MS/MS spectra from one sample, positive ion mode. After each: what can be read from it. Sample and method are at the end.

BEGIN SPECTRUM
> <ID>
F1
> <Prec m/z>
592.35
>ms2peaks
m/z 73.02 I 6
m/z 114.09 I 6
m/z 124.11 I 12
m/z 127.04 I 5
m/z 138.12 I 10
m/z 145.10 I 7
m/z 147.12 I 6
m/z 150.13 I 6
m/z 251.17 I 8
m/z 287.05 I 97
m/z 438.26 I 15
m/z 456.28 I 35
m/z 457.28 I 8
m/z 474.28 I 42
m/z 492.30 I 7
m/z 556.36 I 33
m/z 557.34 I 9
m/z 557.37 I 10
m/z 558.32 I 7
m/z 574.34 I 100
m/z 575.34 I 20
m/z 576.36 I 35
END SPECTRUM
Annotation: Best ion formula, uncertain: C32H50NO9+. RT = 2.3 min.
Candidates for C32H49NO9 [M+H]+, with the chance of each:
  Cevadine, CC=C(C)C(=O)OC1CCC2(C)C3CCC4C5(O)CC(O)C6(O)C(CN7CC(C)CCC7C6(C)O)C5(O)CC42OC13O (0.30)
  not listed (0.70)

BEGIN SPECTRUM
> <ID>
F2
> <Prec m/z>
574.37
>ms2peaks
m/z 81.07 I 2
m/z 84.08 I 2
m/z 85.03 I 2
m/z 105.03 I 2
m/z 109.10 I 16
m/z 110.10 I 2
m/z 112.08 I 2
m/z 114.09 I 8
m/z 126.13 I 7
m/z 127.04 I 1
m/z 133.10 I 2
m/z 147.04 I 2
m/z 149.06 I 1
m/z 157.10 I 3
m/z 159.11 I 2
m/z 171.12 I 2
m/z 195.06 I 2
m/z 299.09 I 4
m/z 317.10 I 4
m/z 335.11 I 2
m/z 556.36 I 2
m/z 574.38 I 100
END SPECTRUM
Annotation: [M+H]+ of C33H51NO7; a weak lead is CC1=C2CC3C(CC=C4CC(OC5C(O)OC(CO)C(O)C5O)CCC43C)C2CCC12OC1CC(C)CNC1C2C or something close to it. RT = 2.4 min.
Candidates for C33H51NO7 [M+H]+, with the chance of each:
  CC1=C2CC3C(CC=C4CC(OC5C(O)OC(CO)C(O)C5O)CCC43C)C2CCC12OC1CC(C)CNC1C2C (0.40)
  Veratrosine, CC1=C2CC3C(CC=C4CC(OC5OC(CO)C(O)C(O)C5O)CCC43C)C2CCC12OC1CC(C)CNC1C2C (0.18)
  not listed (0.42)

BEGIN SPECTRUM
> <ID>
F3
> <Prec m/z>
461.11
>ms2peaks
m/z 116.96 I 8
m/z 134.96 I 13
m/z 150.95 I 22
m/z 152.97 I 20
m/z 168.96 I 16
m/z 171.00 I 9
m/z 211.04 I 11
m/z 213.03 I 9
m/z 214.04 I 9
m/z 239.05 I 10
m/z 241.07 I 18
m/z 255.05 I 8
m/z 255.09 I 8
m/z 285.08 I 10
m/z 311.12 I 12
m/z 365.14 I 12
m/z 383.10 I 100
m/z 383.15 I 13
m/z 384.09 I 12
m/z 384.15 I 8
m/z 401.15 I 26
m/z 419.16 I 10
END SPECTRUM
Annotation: Best ion formula, uncertain: C22H21O11+. This spectrum alone may not be enough to confirm it. RT = 2.9 min

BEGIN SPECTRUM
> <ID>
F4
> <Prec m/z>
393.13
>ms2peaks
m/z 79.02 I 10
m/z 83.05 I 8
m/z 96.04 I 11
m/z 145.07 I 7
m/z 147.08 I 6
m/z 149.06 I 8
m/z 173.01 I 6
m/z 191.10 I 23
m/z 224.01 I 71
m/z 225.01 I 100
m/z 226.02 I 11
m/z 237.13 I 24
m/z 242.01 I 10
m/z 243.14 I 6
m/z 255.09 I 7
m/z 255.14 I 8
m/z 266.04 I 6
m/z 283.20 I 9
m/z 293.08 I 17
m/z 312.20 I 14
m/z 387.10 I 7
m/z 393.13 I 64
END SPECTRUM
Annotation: Best ion formula, uncertain: C21H22NaO6+. This ion alone may not settle the call. RT = 3.0 min

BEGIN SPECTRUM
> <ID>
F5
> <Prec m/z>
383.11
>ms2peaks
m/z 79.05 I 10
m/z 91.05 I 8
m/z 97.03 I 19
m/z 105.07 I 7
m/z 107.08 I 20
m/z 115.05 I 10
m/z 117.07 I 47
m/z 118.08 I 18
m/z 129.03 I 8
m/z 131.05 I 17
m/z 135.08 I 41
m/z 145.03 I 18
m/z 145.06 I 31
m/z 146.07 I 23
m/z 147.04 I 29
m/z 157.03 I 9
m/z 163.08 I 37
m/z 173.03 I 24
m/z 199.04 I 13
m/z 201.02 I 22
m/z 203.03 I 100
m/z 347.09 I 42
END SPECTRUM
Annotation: [M+H]+ of C21H18O7; a weak lead is CC1=CC(CC2(C)OC2COc2c3occc3cc3ccc(=O)oc23)OC1=O or something close to it. Class: Coumarins and derivatives. RT = 3.0 min.
Candidates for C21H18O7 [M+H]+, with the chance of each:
  CC1=CC(CC2(C)OC2COc2c3occc3cc3ccc(=O)oc23)OC1=O (0.48)
  C=C(CC1C=C(C)C(=O)O1)C(O)COc1c2occc2cc2ccc(=O)oc12 (in silico) (0.03)
  not listed (0.49)

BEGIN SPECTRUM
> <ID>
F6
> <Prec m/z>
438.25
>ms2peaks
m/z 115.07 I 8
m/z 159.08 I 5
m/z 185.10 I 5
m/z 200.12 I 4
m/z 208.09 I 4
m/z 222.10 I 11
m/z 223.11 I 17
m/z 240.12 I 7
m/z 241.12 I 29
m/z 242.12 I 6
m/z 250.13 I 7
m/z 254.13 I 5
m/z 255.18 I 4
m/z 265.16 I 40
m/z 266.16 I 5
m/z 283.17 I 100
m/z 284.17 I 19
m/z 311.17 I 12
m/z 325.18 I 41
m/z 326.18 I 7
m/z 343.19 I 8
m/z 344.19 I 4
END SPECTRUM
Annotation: Composition C23H36NO7+; not identified further. RT = 3.2 min

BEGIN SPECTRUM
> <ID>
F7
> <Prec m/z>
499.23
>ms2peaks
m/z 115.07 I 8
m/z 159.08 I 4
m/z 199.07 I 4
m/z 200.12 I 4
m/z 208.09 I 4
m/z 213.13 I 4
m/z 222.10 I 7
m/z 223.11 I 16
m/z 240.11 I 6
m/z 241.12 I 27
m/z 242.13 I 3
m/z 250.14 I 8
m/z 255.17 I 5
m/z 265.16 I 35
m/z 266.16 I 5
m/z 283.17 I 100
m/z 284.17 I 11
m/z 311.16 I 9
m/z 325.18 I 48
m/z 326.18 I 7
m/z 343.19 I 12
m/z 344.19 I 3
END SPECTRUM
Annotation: Best ion formula, uncertain: C28H35O8+. RT = 3.2 min

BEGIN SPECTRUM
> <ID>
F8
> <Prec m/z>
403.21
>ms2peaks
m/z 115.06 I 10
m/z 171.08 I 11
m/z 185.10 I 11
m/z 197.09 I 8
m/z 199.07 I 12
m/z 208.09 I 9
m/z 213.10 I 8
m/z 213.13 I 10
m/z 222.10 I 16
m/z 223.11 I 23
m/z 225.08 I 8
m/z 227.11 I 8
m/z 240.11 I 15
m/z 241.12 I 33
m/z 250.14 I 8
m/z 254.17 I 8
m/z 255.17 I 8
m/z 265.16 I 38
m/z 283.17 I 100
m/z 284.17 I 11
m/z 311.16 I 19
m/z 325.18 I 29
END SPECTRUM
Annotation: Composition C23H31O6+; not identified further. RT = 3.2 min.
Candidates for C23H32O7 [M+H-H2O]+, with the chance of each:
  COC(=O)C1(C)CCC(O)C2(C)c3c(O)cc(C(C)C)cc3C(O)C(OC(C)=O)C12 (0.30)
  COC(=O)C1(C)CCC(O)C2(C)c3cc(O)c(C(C)C)cc3C(O)C(OC(C)=O)C12 (0.14)
  not listed (0.56)

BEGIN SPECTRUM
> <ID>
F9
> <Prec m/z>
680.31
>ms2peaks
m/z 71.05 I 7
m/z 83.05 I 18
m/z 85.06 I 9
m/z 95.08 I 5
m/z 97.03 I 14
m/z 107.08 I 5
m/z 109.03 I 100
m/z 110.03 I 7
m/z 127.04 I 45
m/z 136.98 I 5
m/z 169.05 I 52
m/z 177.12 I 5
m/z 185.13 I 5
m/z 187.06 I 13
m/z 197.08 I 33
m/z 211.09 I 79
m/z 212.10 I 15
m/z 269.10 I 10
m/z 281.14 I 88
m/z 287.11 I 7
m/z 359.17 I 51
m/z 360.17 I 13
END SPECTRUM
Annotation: Best ion formula, uncertain: C30H50NO16+. This scan alone may not settle the call. RT = 3.5 min

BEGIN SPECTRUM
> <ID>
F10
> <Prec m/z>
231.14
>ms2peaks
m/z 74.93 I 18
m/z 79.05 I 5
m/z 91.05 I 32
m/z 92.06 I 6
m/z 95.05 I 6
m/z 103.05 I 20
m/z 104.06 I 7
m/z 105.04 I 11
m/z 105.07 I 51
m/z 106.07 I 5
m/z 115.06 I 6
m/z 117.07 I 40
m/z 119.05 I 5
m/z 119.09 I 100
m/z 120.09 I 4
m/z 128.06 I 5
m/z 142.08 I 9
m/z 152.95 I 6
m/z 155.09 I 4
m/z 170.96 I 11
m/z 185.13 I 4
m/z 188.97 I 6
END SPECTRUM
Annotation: Best ion formula, uncertain: C15H19O2+. RT = 3.6 min.
Candidates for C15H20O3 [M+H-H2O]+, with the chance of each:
  6-hydroxy-2-methyl-6-(4-methylphenyl)hept-2-enoic acid, CC(=CCCC(C)(O)c1ccc(C)cc1)C(=O)O (0.16)
  CC(C(=O)O)c1ccc(CC2CCCC2O)cc1 (0.05)
  not listed (0.79)

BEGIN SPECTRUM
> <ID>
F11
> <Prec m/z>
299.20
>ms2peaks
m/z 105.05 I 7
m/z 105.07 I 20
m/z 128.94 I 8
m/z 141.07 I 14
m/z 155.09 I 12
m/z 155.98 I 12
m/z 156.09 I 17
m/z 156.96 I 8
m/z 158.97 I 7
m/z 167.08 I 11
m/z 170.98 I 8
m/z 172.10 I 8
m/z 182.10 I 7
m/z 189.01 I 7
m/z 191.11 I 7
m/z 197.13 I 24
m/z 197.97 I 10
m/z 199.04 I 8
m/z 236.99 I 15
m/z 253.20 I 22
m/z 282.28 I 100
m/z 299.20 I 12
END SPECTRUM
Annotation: Best ion formula, uncertain: C18H28NaO2+. This ion alone may not settle the call. RT = 3.7 min

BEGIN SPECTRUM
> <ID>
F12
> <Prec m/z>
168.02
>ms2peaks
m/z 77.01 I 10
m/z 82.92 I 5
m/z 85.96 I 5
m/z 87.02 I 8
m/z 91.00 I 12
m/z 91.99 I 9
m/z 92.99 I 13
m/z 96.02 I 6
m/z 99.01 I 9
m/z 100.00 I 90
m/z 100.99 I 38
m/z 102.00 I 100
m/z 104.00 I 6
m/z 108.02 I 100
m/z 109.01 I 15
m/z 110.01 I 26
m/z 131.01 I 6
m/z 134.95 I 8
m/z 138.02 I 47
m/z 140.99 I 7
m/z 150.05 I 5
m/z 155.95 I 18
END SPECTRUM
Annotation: Reads as magnesium adduct ion (MgC5H8N2OS+). RT = 3.8 min

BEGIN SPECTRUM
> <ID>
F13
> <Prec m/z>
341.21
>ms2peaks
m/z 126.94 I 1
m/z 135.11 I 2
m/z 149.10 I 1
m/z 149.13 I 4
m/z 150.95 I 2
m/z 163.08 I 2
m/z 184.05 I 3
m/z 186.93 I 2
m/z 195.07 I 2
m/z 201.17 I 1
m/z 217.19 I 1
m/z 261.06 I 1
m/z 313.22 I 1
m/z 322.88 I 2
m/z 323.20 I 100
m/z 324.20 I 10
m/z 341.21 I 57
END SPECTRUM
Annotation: Best ion formula, uncertain: C20H30NaO3+. This ion alone may not settle the call. RT = 3.9 min

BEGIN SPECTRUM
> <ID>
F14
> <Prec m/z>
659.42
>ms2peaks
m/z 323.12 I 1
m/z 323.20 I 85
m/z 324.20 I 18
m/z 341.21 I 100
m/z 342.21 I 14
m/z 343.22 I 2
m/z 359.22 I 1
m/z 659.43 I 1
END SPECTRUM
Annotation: Best ion formula, uncertain: C40H60NaO6+. RT = 3.9 min

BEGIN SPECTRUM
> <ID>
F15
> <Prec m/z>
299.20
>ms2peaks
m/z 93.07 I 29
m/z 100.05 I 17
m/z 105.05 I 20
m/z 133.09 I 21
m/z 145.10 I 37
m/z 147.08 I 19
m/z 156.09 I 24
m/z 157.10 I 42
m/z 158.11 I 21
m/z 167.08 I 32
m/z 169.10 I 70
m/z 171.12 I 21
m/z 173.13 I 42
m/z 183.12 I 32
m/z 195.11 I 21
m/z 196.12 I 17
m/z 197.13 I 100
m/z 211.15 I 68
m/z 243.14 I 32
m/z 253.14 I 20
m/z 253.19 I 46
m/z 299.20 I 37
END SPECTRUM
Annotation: Best ion formula, uncertain: C20H27O2+. RT = 4.0 min.
Candidates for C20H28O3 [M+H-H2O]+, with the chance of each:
  CC(C)c1ccc2c(c1)C(O)CC1C(C)(C(=O)O)CCCC21C (0.06)
  CC(C)(O)c1ccc2c(c1)CCC1C(C)(C(=O)O)CCCC21C (0.05)
  not listed (0.89)

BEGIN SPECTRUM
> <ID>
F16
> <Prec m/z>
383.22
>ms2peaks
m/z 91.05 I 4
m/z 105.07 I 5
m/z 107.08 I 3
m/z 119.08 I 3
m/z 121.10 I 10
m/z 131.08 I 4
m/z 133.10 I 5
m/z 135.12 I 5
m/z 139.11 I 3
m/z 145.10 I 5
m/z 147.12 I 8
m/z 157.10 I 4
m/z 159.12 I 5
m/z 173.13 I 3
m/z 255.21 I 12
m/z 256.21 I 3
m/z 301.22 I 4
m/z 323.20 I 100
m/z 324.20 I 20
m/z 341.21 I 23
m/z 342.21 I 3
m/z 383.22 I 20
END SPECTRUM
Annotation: Ion C22H32NaO4+, likely [M+Na]+ of C22H32O4; structure open. RT = 4.2 min

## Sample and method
Mass spectrometer: Maxis II HD Bruker q-TOF
Study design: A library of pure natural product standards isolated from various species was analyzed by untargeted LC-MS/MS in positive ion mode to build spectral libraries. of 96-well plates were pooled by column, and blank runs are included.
Sample metadata: run type: standard
Study: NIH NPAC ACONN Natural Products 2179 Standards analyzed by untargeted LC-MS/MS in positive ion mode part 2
